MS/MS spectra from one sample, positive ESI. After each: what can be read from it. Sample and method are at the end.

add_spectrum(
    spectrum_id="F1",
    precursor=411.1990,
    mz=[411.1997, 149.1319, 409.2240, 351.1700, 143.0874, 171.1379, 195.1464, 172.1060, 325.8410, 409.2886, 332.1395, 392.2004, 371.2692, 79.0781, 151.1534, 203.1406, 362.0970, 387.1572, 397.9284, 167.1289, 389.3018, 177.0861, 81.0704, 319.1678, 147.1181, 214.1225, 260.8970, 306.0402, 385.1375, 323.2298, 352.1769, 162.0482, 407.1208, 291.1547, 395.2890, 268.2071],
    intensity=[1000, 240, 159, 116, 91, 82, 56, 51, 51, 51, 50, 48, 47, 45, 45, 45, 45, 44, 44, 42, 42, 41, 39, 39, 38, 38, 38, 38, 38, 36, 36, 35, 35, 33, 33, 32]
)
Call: Tentative composition C19H32NaO8+. This scan alone may not settle the call. Retention time: 5.0 min.

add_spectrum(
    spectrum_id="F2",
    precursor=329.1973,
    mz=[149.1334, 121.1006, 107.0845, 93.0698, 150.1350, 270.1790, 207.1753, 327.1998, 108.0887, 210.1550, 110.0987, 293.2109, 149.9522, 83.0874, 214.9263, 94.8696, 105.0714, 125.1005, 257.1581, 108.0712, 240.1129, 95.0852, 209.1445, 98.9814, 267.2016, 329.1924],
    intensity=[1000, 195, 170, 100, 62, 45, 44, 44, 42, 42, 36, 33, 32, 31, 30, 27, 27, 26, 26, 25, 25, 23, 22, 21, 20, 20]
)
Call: Mass differences fit C6H12O6 to 149.1334. Ion formula C17H29O6+; adduct and structure open. This scan alone may not settle the call. Retention time: 5.2 min.

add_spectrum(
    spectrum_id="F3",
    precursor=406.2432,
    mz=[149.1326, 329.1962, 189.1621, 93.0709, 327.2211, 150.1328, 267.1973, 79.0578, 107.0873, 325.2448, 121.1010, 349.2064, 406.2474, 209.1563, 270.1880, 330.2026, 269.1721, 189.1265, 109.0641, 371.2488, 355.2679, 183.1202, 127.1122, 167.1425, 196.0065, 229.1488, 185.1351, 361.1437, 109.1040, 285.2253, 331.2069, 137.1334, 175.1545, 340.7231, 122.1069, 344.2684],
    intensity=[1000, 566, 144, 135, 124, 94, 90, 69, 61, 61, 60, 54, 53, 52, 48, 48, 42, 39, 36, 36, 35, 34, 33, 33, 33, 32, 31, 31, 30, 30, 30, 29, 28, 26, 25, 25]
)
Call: Tentative composition C19H36NO8+. This scan alone may not settle the call. Retention time: 5.2 min.

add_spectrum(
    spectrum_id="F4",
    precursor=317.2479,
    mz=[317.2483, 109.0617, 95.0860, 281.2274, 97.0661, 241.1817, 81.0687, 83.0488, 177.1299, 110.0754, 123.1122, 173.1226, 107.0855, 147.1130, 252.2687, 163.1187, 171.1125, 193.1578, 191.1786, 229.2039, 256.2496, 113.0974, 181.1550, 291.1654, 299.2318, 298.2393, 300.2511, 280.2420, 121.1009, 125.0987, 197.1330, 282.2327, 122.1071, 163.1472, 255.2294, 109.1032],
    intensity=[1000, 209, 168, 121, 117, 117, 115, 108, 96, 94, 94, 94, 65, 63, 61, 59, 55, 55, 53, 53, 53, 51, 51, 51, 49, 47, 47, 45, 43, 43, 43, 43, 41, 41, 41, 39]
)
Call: Mass differences fit 2 H2O to 281.2274. Fragments: 281.2274 C21H29+, 193.1578 C13H21O+, 107.0855 C8H11+, 95.0860 C7H11+, 83.0488 C5H7O+, 81.0687 C6H9+. Ion formula C21H33O2+; adduct and structure open. Retention time: 5.1 min.

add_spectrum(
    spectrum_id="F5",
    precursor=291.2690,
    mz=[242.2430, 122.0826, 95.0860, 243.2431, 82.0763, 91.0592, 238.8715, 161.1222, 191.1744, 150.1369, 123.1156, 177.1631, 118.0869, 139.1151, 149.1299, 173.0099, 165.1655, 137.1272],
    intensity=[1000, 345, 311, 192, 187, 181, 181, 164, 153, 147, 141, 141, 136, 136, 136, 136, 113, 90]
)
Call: Fragments with one fitting formula: 95.0860 C7H11+. No formula scored well. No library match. Retention time: 5.2 min.

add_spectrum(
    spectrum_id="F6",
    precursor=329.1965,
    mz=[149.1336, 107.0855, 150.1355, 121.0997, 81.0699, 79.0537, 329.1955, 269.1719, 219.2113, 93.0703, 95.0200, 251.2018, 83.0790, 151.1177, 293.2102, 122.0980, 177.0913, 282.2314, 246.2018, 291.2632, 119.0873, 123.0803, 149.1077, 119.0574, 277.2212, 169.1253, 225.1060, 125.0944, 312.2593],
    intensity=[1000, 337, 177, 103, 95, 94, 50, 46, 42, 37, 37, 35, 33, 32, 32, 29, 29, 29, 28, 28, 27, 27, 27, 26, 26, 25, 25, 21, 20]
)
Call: Mass differences fit C6H12O6 to 149.1336. Ion formula C17H29O6+; adduct and structure open. This scan alone may not settle the call. Retention time: 5.2 min.

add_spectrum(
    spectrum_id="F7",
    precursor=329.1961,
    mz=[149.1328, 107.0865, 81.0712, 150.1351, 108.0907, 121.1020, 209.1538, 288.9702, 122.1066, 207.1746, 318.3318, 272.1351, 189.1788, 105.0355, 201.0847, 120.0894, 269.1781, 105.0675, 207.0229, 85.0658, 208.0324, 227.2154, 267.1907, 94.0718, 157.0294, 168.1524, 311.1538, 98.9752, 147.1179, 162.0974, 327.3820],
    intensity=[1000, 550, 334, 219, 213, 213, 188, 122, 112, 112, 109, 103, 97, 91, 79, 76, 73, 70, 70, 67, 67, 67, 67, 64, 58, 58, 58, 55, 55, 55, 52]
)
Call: Mass differences fit C6H12O6 to 149.1328. Ion formula C17H29O6+; adduct and structure open. This scan alone may not settle the call. Retention time: 5.1 min.

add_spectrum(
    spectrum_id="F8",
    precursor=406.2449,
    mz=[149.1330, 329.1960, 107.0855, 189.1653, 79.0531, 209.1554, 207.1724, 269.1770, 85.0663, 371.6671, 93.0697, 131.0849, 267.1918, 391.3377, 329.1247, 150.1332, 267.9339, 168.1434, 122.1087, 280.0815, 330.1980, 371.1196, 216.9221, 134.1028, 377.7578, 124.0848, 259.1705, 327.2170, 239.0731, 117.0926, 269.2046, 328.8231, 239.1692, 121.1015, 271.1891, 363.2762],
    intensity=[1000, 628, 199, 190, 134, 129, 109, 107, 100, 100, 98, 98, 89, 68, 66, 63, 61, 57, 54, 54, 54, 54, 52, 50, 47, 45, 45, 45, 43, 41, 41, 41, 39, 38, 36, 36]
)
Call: Tentative composition C19H36NO8+. This scan alone may not settle the call. Retention time: 5.2 min.
Structure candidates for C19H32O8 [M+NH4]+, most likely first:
Rehmaionoside C, CC(=O)C=CC1(O)C(C)(C)CCCC1(C)OC1OC(CO)C(O)C(O)C1O (0.05)
Dihydroroseoside, CC(C=CC1(O)C(C)CC(=O)CC1(C)C)OC1OC(CO)C(O)C(O)C1O (0.04)
CCC=CCC1CCCC(C(=O)OC)C1OC1OC(CO)C(O)C(O)C1O (0.03)
none of these (0.88)

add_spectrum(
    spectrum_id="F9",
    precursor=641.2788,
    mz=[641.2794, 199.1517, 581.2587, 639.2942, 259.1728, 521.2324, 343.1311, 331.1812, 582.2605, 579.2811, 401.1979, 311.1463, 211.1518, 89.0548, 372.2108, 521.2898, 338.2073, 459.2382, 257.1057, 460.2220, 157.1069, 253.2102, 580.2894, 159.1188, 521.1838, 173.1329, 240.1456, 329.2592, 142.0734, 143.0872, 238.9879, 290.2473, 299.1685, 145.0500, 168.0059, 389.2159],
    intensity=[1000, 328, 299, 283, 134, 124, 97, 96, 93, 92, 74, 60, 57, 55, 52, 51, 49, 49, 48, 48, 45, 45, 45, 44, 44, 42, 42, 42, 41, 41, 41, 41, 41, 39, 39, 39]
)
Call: Mass differences fit C2H4O2 to 581.2587. Fragments with one fitting formula: 173.1329 C13H17+. No formula scored well. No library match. Retention time: 5.2 min.

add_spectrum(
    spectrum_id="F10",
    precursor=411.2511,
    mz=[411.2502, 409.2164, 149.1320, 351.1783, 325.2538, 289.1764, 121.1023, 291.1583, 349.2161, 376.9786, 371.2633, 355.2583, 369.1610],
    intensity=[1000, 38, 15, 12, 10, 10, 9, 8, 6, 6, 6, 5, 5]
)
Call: Tentative composition C24H36NaO4+. This scan alone may not settle the call. Retention time: 5.1 min.

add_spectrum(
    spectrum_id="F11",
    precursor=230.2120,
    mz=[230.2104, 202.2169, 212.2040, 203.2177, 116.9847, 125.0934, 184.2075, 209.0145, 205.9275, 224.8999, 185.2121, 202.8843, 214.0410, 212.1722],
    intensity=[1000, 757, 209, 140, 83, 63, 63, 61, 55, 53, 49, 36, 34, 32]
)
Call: Mass differences fit CO to 202.2169. Likely formula C13H27NO2 ([M+H]+, ion C13H28NO2+). This scan alone may not settle the call. Retention time: 5.1 min.

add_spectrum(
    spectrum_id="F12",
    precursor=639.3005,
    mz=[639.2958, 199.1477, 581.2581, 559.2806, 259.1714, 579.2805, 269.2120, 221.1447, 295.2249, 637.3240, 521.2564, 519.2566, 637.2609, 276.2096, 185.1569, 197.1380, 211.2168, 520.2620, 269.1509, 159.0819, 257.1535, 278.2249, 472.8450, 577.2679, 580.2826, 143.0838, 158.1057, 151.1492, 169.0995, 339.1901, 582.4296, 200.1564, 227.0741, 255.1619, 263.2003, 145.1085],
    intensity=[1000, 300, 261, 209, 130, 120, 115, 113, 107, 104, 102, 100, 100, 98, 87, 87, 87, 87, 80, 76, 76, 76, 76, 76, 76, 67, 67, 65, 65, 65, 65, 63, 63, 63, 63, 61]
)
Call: Mass differences fit C2H4O2 to 579.2805. Tentative composition C30H48NaO13+. This scan alone may not settle the call. Retention time: 5.2 min.

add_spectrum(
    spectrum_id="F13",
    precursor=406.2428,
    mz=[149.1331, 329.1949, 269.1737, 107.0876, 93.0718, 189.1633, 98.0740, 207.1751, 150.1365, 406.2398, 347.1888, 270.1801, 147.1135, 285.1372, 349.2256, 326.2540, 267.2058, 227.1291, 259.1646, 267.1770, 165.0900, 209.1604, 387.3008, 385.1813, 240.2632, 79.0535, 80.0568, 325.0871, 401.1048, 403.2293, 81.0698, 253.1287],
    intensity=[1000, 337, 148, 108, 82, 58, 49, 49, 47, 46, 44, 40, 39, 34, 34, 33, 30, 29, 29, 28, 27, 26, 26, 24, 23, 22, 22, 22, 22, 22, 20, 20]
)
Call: Tentative composition C19H36NO8+. This scan alone may not settle the call. Retention time: 5.2 min.

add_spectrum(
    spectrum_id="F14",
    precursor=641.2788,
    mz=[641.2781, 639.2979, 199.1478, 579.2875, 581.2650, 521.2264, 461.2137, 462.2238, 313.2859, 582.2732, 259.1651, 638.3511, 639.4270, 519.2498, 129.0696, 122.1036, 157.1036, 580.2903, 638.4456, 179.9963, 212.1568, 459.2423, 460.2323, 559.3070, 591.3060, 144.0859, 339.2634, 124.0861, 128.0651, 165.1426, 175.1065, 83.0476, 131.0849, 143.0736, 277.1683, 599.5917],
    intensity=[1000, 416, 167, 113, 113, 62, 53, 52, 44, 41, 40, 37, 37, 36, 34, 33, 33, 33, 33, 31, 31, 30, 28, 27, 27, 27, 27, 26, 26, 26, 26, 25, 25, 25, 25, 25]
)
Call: Mass differences fit C6H12O6 to 461.2137. Fragments with one fitting formula: 131.0849 C10H11+, 129.0696 C10H9+, 124.0861 C6H10N3+. No formula scored well. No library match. Retention time: 5.2 min.

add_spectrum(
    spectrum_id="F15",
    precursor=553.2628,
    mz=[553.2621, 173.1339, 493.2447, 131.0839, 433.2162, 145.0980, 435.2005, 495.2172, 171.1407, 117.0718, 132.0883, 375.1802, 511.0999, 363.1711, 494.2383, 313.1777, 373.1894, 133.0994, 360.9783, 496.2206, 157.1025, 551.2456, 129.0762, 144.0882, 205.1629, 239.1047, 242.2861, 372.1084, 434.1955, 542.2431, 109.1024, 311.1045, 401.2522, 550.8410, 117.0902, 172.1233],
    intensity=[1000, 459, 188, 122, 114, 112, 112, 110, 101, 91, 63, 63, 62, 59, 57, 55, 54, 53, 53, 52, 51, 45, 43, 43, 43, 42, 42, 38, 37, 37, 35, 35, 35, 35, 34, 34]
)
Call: Fragments: 495.2172 C23H36NaO10+, 493.2447 C26H37O9+, 433.2162 C22H34NaO7+, 313.1777 C18H26NaO3+, 117.0902 C6H13O2+. Tentative composition C26H42NaO11+. Retention time: 5.1 min.

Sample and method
Source: Homo sapiens
Mass spectrometer: maXis
Study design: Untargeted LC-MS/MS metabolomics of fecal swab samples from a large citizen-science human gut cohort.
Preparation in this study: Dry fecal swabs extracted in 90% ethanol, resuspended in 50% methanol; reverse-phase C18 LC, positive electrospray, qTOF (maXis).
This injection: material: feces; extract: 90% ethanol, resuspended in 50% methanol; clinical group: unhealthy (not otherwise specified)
Title: AmericanGut3K dataset
Tags: Fecal
